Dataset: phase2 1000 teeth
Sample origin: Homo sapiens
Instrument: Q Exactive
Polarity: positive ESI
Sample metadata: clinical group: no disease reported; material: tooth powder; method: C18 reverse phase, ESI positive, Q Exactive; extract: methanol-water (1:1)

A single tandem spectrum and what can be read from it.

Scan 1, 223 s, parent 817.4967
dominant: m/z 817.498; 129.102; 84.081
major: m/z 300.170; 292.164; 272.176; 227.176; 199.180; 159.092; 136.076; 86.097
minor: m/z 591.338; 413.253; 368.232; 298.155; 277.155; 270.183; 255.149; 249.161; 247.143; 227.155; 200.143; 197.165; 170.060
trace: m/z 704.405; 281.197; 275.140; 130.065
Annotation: Best ion formula, uncertain: C44H65N8O7+. Confidence 0.59.
Annotated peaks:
- m/z 84.081 C5H10N+
- m/z 86.097 C5H12N+
- m/z 129.102 C6H13N2O+
- m/z 136.076 C8H10NO+
- m/z 159.092 C10H11N2+
- m/z 170.060 C11H8NO+
- m/z 197.165 C11H21N2O+
- m/z 199.180 C11H23N2O+
- m/z 200.143 C14H18N+
- m/z 227.155 C15H19N2+
- m/z 227.176 C12H23N2O2+
- m/z 249.161 C14H21N2O2+
- m/z 255.149 C16H19N2O+
- m/z 272.176 C16H22N3O+
- m/z 277.155 C15H21N2O3+
- m/z 298.155 C17H20N3O2+
- m/z 300.170 C17H22N3O2+
- m/z 817.498 precursor
